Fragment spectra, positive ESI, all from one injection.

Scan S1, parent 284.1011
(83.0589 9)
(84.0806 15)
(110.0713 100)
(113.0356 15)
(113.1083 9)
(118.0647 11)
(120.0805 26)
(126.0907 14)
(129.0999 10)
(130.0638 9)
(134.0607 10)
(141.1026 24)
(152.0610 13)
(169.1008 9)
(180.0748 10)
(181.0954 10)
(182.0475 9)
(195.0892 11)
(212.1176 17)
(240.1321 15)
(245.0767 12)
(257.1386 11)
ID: Fragments with one fitting formula: 141.1026 C7H13N2O+, 120.0805 C8H10N+, 118.0647 C8H8N+, 84.0806 C5H10N+. Formula: undetermined. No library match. RT = 67 s

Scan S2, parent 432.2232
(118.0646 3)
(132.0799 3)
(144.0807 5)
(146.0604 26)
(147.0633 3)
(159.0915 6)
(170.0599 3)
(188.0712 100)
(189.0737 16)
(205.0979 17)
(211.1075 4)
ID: Tentatively CC(C)CC(NC(=O)C(N)CC(N)=O)C(=O)NC(Cc1c[nH]c2ccccc12)C(=O)O or a related isomer (C21H29N5O5, [M+H]+). Class: Polypeptides. (p = 0.52). RT = 55 s.
Possible structures for C21H29N5O5 [M+H]+ (probability): CC(C)CC(NC(=O)C(N)CC(N)=O)C(=O)NC(Cc1c[nH]c2ccccc12)C(=O)O, p=23%; CCC(C)C(NC(=O)C(N)CC(N)=O)C(=O)NC(Cc1c[nH]c2ccccc12)C(=O)O, p=7%; none of these, p=70%
Fragment ions: 144.0807: C10H10N+; 146.0604: C9H8NO+; 159.0915: C10H11N2+; 188.0712: C11H10NO2+; 205.0979: C11H13N2O2+

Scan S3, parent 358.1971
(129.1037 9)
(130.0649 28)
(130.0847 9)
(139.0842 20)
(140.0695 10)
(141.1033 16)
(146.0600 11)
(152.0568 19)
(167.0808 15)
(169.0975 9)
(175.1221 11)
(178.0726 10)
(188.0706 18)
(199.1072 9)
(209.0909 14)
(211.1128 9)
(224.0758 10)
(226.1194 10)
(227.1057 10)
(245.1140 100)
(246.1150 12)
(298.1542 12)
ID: Ion C16H28N3O6+, likely [M+H]+ of C16H27N3O6; structure open. A better scan would help confirm this. (p = 0.83). RT = 54 s.
Fragment ions: 130.0649: C9H8N+; 140.0695: C7H10NO2+; 146.0600: C9H8NO+; 167.0808: C8H11N2O2+ (C8H17NO4 lost); 169.0975: C8H13N2O2+ (C8H15NO4 lost); 175.1221: C11H15N2+ (C5H13NO6 lost); 178.0726: C9H10N2O2+•; 188.0706: C11H10NO2+ (C5H18N2O4 lost); 199.1072: C9H15N2O3+ (C7H13NO3 lost); 209.0909: C10H13N2O3+ (C6H15NO3 lost); 227.1057: C15H15O2+ (CH13N3O4 lost); 245.1140: C10H17N2O5+ (C6H11NO lost)

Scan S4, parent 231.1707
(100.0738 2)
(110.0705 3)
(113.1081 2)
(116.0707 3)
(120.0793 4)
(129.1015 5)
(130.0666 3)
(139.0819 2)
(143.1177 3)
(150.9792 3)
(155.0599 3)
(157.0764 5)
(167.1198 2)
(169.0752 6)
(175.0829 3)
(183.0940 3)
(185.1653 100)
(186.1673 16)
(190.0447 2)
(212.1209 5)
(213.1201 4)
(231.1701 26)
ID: Ion C11H23N2O3+, likely [M+H]+ of C11H22N2O3; structure open. Class: Carboxylic acids and derivatives. (p = 0.84). RT = 64 s.
Fragment ions: 129.1015: C6H13N2O+ (C5H10O2 lost); 185.1653: C10H21N2O+ (CH2O2 lost); 231.1701: C11H23N2O3+ (precursor)

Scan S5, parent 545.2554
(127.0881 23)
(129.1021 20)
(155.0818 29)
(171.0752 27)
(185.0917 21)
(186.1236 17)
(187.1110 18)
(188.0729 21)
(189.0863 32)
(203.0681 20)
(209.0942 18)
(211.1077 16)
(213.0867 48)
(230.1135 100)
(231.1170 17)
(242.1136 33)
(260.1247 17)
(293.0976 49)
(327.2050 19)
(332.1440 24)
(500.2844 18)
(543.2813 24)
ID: Formula: undetermined. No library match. RT = 66 s

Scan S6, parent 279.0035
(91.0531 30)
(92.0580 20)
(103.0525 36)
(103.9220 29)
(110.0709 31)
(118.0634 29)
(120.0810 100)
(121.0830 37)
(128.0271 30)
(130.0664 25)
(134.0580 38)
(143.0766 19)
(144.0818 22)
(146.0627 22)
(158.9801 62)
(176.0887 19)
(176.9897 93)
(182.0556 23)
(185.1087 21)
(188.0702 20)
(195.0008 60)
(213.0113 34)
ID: Formula: undetermined. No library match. RT = 64 s

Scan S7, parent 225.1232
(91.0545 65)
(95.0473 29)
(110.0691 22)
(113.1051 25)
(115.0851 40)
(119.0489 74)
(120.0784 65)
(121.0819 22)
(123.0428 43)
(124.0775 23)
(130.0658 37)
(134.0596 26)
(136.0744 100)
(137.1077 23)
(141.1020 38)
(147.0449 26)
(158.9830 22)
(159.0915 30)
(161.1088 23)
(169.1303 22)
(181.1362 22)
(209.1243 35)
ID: Tentative composition C11H17N2O3+. RT = 61 s

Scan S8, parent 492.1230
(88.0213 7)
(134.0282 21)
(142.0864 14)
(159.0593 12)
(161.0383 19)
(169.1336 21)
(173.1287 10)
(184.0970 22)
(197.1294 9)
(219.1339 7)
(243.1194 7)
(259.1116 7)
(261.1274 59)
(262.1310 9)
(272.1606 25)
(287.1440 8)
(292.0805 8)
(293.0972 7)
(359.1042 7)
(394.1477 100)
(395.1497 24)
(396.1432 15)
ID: Precursor loses H3PO4 to 394.1477. Fragments with one fitting formula: 169.1336 C9H17N2O+, 142.0864 C7H12NO2+. Formula: undetermined. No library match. RT = 35 s

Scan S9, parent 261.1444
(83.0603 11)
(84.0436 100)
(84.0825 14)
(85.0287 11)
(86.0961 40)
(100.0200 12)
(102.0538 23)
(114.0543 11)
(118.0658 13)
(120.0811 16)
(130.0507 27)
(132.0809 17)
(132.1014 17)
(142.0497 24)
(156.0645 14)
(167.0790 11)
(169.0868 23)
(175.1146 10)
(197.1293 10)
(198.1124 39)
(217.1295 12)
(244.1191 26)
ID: Tentatively CC(C)CC(NC(CCC(N)=O)C(=O)O)C(=O)O or a related isomer (C11H20N2O5, [M+H]+). Class: Carboxylic acids and derivatives. (p = 0.50). RT = 57 s.
Possible structures for C11H20N2O5 [M+H]+ (probability): CC(C)CC(NC(CCC(N)=O)C(=O)O)C(=O)O, p=50%; gamma-Glutamylleucine, CC(C)CC(NC(=O)CCC(N)C(=O)O)C(=O)O, p=24%; none of these, p=26%
Fragment ions: 83.0603: C4H7N2+ (C7H14O5 lost); 84.0436: C4H6NO+ (C7H15NO4 lost); 85.0287: C4H5O2+ (C7H16N2O3 lost); 86.0961: C5H12N+ (C6H9NO5 lost); 102.0538: C4H8NO2+ (C7H13NO3 lost); 114.0543: C5H8NO2+ (C6H13NO3 lost); 118.0658: C8H8N+ (C3H13NO5 lost); 120.0811: C8H10N+ (C3H11NO5 lost); 130.0507: C5H8NO3+ (C6H13NO2 lost); 132.0809: C9H10N+ (C2H11NO5 lost); 132.1014: C6H14NO2+ (C5H7NO3 lost); 142.0497: C6H8NO3+ (C5H13NO2 lost); 156.0645: C7H10NO3+ (C4H11NO2 lost); 169.0868: C9H13O3+ (C2H8N2O2 lost); 197.1293: C10H17N2O2+ (CH2O2 + H2O lost); 198.1124: C10H16NO3+ (CH5NO2 lost); 244.1191: C11H18NO5+ (NH3 lost)

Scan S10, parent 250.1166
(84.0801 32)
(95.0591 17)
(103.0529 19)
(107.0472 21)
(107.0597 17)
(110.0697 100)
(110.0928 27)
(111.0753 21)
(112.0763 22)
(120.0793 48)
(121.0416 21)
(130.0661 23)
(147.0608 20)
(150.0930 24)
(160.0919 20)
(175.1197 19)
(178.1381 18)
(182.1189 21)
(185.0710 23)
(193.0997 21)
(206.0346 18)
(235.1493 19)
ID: Composition C10H17N3NaO3+; not identified further. This ion alone may not settle the call. RT = 42 s

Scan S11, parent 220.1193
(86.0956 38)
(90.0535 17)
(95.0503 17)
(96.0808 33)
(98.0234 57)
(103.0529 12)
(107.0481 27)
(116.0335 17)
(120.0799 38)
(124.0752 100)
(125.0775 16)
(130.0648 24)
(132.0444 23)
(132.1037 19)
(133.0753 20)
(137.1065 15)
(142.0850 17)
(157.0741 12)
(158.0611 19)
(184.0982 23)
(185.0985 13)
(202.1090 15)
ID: [M+H]+ of C9H17NO5; best candidate, uncertain: pantothenic acid, CC(C)(CO)C(O)C(=O)NCCC(=O)O. (p = 0.61). RT = 34 s.
Possible structures for C9H17NO5 [M+H]+ (probability): pantothenic acid, CC(C)(CO)C(O)C(=O)NCCC(=O)O, p=61%; none of these, p=39%
Fragment ions: 86.0956: C5H12N+ (C4H6O5 lost); 96.0808: C6H10N+ (C3H8O5 lost); 98.0234: C4H4NO2+ (C5H14O3 lost); 107.0481: C7H7O+ (C2H11NO4 lost); 116.0335: C4H6NO3+ (C5H12O2 lost); 120.0799: C8H10N+ (CH8O5 lost); 124.0752: C7H10NO+ (C2H8O4 lost); 130.0648: C9H8N+ (H10O5 lost); 132.0444: C8H6NO+ (CH12O4 lost)

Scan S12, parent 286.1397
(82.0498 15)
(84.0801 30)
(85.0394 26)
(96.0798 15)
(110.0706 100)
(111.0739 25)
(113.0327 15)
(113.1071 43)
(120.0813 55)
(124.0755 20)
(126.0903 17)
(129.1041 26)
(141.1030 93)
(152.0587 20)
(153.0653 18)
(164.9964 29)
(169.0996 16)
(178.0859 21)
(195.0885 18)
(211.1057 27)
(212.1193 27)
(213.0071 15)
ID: Tentative composition C12H20N3O5+. (p = 0.59). RT = 61 s.
Fragment ions: 84.0801: C5H10N+; 85.0394: C3H5N2O+; 96.0798: C6H10N+ (C6H10N2O5 lost); 110.0706: C5H8N3+ (C7H12O5 lost); 113.1071: C6H13N2+ (C6H7NO5 lost); 120.0813: C8H10N+ (C4H10N2O5 lost); 124.0755: C7H10NO+ (C5H10N2O4 lost); 126.0903: C7H12NO+ (C5H8N2O4 lost); 141.1030: C7H13N2O+ (C5H7NO4 lost); 152.0587: C7H8N2O2+•; 153.0653: C7H9N2O2+ (C5H11NO3 lost); 178.0859: C10H12NO2+ (C2H8N2O3 lost); 195.0885: C10H13NO3+•

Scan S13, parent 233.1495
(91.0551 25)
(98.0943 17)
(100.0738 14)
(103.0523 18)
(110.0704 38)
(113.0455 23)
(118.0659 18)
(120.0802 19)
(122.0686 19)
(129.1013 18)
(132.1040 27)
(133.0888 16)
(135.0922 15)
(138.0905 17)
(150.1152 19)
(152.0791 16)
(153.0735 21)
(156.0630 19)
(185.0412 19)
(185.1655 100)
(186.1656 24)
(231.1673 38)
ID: Fragments with one fitting formula: 110.0704 C5H8N3+. Formula: undetermined. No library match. RT = 76 s

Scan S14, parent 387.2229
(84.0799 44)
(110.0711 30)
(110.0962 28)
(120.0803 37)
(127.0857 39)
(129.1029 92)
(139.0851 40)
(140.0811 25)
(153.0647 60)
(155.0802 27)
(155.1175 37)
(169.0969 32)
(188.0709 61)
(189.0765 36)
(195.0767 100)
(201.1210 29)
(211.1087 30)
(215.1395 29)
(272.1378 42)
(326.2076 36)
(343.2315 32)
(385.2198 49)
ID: Precursor loses CO2 to 343.2315. Fragments with one fitting formula: 140.0811 C6H10N3O+, 129.1029 C6H13N2O+, 120.0803 C8H10N+, 110.0962 C7H12N+, 84.0799 C5H10N+. Formula: undetermined. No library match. RT = 61 s

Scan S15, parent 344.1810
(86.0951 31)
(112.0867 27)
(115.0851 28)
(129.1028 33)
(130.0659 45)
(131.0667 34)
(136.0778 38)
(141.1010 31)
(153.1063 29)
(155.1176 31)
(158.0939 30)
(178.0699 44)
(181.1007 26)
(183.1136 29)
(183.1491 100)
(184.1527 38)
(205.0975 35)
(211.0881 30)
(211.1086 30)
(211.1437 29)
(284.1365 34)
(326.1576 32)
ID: Precursor loses C8H13NO5 to 141.1010. Fragments with one fitting formula: 130.0659 C9H8N+, 129.1028 C6H13N2O+. Formula: undetermined. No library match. RT = 76 s

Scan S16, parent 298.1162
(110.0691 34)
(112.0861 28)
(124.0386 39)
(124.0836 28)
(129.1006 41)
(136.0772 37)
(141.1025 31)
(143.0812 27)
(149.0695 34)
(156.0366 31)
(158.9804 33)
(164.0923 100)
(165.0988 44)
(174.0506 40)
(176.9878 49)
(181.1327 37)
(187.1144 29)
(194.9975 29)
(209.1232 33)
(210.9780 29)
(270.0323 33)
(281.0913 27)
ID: Composition C14H17N3NaO3+; not identified further. This ion alone may not settle the call. RT = 72 s

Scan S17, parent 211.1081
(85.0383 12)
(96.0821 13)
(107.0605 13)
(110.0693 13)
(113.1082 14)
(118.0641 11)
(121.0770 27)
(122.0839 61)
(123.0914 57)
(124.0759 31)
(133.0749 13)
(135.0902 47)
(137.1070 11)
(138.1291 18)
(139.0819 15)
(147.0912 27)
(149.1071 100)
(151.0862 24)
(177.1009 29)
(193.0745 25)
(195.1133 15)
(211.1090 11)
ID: Ion C10H15N2O3+, likely [M+H]+ of C10H14N2O3; structure open. (p = 0.78). RT = 44 s.
Fragment ions: 107.0605: C6H7N2+ (C4H8O3 lost); 118.0641: C8H8N+ (C2H7NO3 lost); 122.0839: C7H10N2+•; 123.0914: C7H11N2+ (C3H4O3 lost); 124.0759: C7H10NO+ (C3H5NO2 lost); 133.0749: C8H9N2+ (C2H6O3 lost); 137.1070: C8H13N2+ (C2H2O3 lost); 147.0912: C9H11N2+ (CH2O2 + H2O lost); 149.1071: C9H13N2+ (CH2O3 lost); 151.0862: C8H11N2O+ (C2H4O2 lost); 211.1090: C10H15N2O3+ (precursor)

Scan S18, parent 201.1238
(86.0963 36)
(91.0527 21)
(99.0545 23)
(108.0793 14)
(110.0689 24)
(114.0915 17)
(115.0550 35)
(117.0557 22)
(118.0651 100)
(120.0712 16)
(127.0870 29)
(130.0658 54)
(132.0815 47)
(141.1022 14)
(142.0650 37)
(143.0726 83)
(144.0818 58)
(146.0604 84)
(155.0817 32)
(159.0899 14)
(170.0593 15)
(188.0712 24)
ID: Precursor loses C2H6O to 155.0817, C2H4O2 to 141.1022. Fragments with one fitting formula: 127.0870 C6H11N2O+, 114.0915 C6H12NO+, 99.0545 C4H7N2O+, 86.0963 C5H12N+. Formula: undetermined. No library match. RT = 57 s

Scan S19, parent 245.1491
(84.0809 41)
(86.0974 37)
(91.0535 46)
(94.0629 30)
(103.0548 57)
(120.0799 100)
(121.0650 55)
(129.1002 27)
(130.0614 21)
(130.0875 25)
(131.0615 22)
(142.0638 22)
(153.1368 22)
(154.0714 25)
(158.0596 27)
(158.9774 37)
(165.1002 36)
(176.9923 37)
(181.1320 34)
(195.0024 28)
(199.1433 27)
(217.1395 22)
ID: Tentative composition C11H21N2O4+. The call may need more than this one scan. RT = 71 s

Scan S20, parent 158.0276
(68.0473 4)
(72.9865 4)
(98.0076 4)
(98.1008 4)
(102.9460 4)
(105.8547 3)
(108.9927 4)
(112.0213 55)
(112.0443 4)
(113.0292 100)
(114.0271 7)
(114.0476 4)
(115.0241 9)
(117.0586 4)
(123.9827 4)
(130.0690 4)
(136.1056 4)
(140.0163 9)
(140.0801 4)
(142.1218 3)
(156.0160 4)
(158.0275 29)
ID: Tentative composition C6H8NO2S+. The call may need more than this one scan. (p = 0.54). RT = 38 s.
Possible structures for C6H7NO2S [M+H]+ (probability): Cc1ncsc1CC(=O)O, p=33%; none of these, p=67%
Fragment ions: 112.0213: C5H6NS+ (CH2O2 lost); 140.0163: C6H6NOS+ (H2O lost); 158.0275: C6H8NO2S+ (precursor)

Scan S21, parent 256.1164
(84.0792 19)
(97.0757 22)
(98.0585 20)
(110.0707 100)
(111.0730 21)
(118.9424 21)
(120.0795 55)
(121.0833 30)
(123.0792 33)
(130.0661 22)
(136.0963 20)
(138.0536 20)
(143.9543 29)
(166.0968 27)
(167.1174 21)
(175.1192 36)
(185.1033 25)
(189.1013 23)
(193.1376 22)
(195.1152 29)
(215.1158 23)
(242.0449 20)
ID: Fragments with one fitting formula: 166.0968 C8H12N3O+, 136.0963 C5H14NO3+, 110.0707 C5H8N3+, 97.0757 C5H9N2+. Formula: undetermined. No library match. RT = 60 s

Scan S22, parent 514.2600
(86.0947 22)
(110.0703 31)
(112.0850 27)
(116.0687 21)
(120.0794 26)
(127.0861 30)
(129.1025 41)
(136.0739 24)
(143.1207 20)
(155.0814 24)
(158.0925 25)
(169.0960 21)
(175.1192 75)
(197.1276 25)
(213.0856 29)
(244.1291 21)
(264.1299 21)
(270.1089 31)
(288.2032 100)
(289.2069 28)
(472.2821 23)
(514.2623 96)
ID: Fragments with one fitting formula: 129.1025 C6H13N2O+, 110.0703 C5H8N3+. Formula: undetermined. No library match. RT = 68 s

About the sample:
The study covers: Staphylococcus aureus, Staphylococcus haemolyticus, Acinetobacter pittii, Pantoea conspicua
Acquired on: maXis
Study design: Bacterial isolates from the International Space Station were extracted with 50% methanol and profiled by C18 LC-MS/MS in positive mode. The study pairs metabolomic data with metagenomes of each isolate. Runs include isolate samples, solvent and resuspension buffer blanks.
Material: bacterial isolate extract
Method: C18 reversed phase, positive mode, maXis Impact
Extract: 50% methanol
Study: Metabolome vs Metagenome Project
Keywords: Bacteria, ISS
Accession: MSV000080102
